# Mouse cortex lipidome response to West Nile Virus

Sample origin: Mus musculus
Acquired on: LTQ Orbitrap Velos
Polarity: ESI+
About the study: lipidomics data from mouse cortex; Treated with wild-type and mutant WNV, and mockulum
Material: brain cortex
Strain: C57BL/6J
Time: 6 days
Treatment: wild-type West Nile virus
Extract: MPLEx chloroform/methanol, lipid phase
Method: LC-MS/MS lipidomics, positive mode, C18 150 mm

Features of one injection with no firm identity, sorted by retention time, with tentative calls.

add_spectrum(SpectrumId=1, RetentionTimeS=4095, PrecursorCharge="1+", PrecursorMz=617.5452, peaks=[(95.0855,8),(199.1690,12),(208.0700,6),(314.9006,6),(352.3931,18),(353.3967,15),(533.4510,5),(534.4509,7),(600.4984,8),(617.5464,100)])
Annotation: Ion formula probably C38H74NaO4+. This ion alone may not settle the call.

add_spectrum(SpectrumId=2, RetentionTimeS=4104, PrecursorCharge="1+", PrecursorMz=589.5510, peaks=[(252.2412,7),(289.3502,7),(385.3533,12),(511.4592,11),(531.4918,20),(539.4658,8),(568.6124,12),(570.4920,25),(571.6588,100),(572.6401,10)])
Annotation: Ion formula probably C37H74NaO3+. This ion alone may not settle the call.

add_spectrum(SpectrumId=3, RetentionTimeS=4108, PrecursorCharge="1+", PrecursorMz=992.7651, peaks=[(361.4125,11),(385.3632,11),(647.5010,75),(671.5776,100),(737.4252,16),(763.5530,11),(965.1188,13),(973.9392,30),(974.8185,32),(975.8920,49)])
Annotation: Ion formula probably C65H102NO6+.
Peaks:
  m/z 763.5530 C51H73NO4+•
  m/z 671.5776 C47H75O2+
  m/z 647.5010 C43H67O4+

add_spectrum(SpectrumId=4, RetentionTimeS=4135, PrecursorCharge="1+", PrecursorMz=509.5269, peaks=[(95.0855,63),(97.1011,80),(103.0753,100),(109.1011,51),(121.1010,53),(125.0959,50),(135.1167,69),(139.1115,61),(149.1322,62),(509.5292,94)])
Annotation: Tentatively Methyl Tritriacontanoate, CCCCCCCCCCCCCCCCCCCCCCCCCCCCCCCCC(=O)OC or a related isomer (C34H68O2, [M+H]+). Class: Fatty Acyls. (p = 0.51).
Chance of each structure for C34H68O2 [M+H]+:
  Methyl Tritriacontanoate, CCCCCCCCCCCCCCCCCCCCCCCCCCCCCCCCC(=O)OC 0.14
  decyl tetracosanoate, CCCCCCCCCCCCCCCCCCCCCCCC(=O)OCCCCCCCCCC 0.08
  octyl hexacosanoate, CCCCCCCCCCCCCCCCCCCCCCCCCC(=O)OCCCCCCCC 0.06
  something else 0.72
Peaks:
  m/z 509.5292 C34H69O2+ (precursor)
  m/z 149.1322 C11H17+
  m/z 139.1115 C9H15O+
  m/z 135.1167 C10H15+
  m/z 125.0959 C8H13O+
  m/z 121.1010 C9H13+
  m/z 109.1011 C8H13+
  m/z 103.0753 C5H11O2+
  m/z 97.1011 C7H13+
  m/z 95.0855 C7H11+

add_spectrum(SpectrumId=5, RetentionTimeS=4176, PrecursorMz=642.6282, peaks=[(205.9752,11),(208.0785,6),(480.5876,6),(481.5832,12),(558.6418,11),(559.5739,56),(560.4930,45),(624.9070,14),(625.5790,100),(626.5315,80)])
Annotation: Reads as inorganic or metal-containing ion. (p = 0.65)

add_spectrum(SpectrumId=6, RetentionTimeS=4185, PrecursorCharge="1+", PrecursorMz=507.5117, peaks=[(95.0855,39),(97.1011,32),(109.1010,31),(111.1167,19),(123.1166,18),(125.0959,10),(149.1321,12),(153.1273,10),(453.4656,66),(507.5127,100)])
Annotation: Ion formula probably C34H67O2+. (p = 0.52).
Peaks:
  m/z 507.5127 C34H67O2+ (precursor)
  m/z 453.4656 C30H61O2+
  m/z 153.1273 C10H17O+
  m/z 149.1321 C11H17+
  m/z 125.0959 C8H13O+
  m/z 123.1166 C9H15+
  m/z 111.1167 C8H15+
  m/z 109.1010 C8H13+
  m/z 97.1011 C7H13+
  m/z 95.0855 C7H11+

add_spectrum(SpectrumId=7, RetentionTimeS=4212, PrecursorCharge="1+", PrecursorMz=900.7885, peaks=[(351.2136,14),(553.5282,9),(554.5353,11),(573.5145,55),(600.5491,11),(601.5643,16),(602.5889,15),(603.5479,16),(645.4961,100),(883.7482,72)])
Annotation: Ion formula probably C57H104NO6+. What was isolated is the M+2 isotope of that ion.

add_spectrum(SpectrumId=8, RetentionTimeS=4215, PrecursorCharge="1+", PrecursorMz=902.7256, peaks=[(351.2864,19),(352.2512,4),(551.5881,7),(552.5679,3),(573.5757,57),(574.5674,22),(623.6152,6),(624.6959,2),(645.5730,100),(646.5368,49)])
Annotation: Ion formula probably C57H98NaO6+. What was isolated is the M+1 isotope of that ion.

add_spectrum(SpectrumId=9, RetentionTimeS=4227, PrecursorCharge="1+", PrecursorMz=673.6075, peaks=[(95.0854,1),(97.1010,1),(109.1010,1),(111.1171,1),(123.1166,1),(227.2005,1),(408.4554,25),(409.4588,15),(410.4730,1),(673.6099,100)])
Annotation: Ion formula probably C42H82NaO4+. This ion alone may not settle the call.

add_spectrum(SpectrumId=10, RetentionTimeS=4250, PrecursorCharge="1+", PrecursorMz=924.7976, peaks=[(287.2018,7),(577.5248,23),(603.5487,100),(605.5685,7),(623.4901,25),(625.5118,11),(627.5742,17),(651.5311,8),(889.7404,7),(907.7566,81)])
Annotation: Composition C59H106NO6+; not identified further.

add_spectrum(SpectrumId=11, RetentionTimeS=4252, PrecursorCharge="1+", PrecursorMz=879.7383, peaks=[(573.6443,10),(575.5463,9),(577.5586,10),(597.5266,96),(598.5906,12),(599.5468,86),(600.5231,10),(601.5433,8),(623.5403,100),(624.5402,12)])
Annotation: Composition C55H100NaO6+; not identified further. A better scan would help confirm this.

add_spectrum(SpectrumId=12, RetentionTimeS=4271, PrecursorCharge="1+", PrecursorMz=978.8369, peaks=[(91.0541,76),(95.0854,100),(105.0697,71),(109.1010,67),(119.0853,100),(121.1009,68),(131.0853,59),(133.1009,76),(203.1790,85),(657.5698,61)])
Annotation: Ion formula probably C63H110NO6+. What was isolated is the M+2 isotope of that ion. (p = 0.68)

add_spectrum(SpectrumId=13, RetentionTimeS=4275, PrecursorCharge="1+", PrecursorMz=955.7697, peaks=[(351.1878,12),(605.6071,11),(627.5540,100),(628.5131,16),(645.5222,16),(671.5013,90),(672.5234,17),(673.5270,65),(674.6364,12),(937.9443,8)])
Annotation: Ion formula probably C63H103O6+.
Peaks:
  m/z 674.6364 C48H82O+•
  m/z 671.5013 C45H67O4+
  m/z 645.5222 C44H69O3+
  m/z 627.5540 C38H75O6+

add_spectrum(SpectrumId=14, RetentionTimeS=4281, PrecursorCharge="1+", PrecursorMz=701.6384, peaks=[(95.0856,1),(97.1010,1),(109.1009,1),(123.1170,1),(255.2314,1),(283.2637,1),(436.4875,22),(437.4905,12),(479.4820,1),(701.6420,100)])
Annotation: Ion formula probably C44H86NaO4+. This ion alone may not settle the call.

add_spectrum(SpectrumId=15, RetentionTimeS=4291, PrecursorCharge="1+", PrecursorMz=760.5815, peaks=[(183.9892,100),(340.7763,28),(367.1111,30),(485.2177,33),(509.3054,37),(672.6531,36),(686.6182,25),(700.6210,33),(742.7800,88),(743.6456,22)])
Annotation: Composition C42H83NO8P+; not identified further.

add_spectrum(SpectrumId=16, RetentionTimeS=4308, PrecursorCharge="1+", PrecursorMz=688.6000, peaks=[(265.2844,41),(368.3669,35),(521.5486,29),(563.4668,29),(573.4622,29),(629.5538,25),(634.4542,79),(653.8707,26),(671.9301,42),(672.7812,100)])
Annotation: Ion formula probably C47H78NO2+.

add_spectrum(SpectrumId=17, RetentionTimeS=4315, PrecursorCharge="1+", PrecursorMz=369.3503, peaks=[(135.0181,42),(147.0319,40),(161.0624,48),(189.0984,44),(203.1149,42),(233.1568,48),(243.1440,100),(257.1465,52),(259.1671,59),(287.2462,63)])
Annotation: Composition C27H45+; not identified further. A better scan would help confirm this. Much of the strong signal is not assigned to this ion.

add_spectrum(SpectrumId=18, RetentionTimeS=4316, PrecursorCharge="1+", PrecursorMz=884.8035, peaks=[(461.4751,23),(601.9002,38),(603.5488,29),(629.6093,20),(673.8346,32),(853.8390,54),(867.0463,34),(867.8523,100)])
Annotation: Ion formula probably C57H106NO5+.

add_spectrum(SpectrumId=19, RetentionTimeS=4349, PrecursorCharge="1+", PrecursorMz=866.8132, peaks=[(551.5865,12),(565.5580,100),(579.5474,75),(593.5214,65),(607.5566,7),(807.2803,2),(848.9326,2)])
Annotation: Ion formula probably C54H108NO6+.

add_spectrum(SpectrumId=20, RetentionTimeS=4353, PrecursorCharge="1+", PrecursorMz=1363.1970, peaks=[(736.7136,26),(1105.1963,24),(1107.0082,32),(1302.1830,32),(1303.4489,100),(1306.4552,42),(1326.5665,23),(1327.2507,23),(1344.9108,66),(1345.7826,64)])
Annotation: Ion formula probably C94H156NO4+. This ion alone may not settle the call.

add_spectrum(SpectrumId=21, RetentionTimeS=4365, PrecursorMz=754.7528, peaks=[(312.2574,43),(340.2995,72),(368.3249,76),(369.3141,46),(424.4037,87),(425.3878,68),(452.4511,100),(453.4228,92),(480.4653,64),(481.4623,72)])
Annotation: Ion formula probably C48H98NO4+. What was isolated is the M+2 isotope of that ion.

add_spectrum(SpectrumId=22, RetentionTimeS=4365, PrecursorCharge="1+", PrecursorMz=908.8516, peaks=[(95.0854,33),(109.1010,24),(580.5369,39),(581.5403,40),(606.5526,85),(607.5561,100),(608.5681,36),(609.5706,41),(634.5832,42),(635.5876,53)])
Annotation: Ion formula probably C57H112NO6+. What was isolated is the M+2 isotope of that ion.

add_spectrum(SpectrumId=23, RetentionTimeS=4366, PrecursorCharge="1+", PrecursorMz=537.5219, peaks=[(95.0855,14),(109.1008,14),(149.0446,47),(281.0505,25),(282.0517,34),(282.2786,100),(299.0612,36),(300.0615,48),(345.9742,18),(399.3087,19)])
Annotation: Small ions: 109.1008 C8H13+, 95.0855 C7H11+. Formula: undetermined. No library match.

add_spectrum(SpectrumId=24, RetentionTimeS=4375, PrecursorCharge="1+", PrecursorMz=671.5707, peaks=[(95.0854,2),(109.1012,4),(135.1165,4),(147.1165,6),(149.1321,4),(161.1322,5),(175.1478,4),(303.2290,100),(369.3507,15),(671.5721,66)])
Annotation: Tentatively the lipid CE 18:2 (C45H76O2, [M+Na]+). (p = 0.58).
Peaks:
  m/z 671.5721 C45H76NaO2+ (precursor)
  m/z 369.3507 C27H45+
  m/z 303.2290 C18H32NaO2+
  m/z 161.1322 C12H17+
  m/z 147.1165 C11H15+
  m/z 135.1165 C10H15+
  m/z 109.1012 C8H13+

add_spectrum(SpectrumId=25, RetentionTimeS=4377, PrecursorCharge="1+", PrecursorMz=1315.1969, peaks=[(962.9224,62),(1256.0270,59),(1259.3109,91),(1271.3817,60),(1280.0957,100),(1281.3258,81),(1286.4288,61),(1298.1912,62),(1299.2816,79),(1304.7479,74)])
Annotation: Composition C90H156NO4+; not identified further. This ion alone may not settle the call. Much of the strong signal is not assigned to this ion.

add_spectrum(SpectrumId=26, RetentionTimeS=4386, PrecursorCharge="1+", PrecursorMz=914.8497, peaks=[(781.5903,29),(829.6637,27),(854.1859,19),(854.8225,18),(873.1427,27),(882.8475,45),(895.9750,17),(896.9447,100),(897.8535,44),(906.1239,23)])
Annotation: Ion formula probably C59H112NO5+.

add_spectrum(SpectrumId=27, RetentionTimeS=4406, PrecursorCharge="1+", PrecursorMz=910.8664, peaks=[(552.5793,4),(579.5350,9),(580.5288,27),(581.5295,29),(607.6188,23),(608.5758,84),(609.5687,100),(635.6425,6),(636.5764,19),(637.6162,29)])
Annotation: Ion formula probably C57H114NO6+. What was isolated is the M+2 isotope of that ion. (p = 0.85)

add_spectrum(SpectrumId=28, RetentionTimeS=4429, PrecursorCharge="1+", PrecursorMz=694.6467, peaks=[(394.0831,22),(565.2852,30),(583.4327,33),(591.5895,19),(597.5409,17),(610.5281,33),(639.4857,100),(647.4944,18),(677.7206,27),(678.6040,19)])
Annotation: Ion formula probably C47H84NO2+. A better scan would help confirm this.

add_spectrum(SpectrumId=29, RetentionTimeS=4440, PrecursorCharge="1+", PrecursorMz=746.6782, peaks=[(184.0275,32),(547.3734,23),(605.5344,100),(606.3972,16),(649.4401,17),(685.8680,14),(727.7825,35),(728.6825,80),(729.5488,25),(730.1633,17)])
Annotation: Ion formula probably C51H88NO2+. A better scan would help confirm this.

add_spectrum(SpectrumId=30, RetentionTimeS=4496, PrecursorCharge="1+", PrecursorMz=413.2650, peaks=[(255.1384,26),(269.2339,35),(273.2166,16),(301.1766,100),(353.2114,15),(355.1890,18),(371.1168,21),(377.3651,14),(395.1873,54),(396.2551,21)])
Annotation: Ion formula probably C24H38NaO4+.
